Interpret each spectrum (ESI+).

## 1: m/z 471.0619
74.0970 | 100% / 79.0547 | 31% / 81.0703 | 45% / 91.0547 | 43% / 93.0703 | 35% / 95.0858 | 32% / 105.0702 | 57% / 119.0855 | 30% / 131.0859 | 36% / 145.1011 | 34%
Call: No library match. No formula scored well. By mass alone: 145.1011 C11H13+, 131.0859 C10H11+, 119.0855 C9H11+, 105.0702 C8H9+, 95.0858 C7H11+, 93.0703 C7H9+, 91.0547 C7H7+, 81.0703 C6H9+, 79.0547 C6H7+, 74.0970 C4H12N+. tR 6.5 min.

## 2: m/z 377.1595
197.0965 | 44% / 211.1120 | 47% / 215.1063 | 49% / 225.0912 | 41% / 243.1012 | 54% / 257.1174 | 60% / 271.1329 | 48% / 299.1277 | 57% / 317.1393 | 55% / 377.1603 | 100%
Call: Likely formula C20H24O7 ([M+H]+, ion C20H25O7+). (p = 0.84). tR 6.5 min.
Peak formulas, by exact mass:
- 197.0965: C14H13O+ (C6H12O6 lost)
- 211.1120: C15H15O+ (C5H10O6 lost)
- 215.1063: C14H15O2+ (C6H10O5 lost)
- 225.0912: C15H13O2+ (C5H12O5 lost)
- 243.1012: C15H15O3+ (C5H10O4 lost)
- 257.1174: C16H17O3+ (C4H8O4 lost)
- 271.1329: C17H19O3+ (C3H6O4 lost)
- 299.1277: C18H19O4+ (C2H6O3 lost)
- 317.1393: C18H21O5+ (C2H4O2 lost)
- 377.1603: C20H25O7+ precursor

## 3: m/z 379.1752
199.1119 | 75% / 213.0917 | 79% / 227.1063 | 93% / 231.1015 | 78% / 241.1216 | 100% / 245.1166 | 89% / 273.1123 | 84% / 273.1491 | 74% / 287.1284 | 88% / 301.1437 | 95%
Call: Likely formula C20H26O7 ([M+H]+, ion C20H27O7+). (p = 0.95). tR 6.5 min.
Peak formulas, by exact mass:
- 199.1119: C14H15O+ (C6H12O6 lost)
- 213.0917: C14H13O2+ (C6H14O5 lost)
- 227.1063: C15H15O2+ (C5H12O5 lost)
- 231.1015: C14H15O3+ (C6H12O4 lost)
- 245.1166: C15H17O3+ (C5H10O4 lost)
- 273.1123: C16H17O4+ (C4H10O3 lost)
- 273.1491: C17H21O3+ (C3H6O4 lost)
- 287.1284: C17H19O4+ (C3H8O3 lost)
- 301.1437: C18H21O4+ (C2H6O3 lost)

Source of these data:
Source given for the study: environmental samples
MS platform: Q Exactive HF
Preparation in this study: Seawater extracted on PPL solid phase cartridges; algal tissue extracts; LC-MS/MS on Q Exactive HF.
This injection: extract: PPL solid phase extraction; water position: Mid_water; material: seawater dissolved organic matter; setting: kelp forest site 1
Study: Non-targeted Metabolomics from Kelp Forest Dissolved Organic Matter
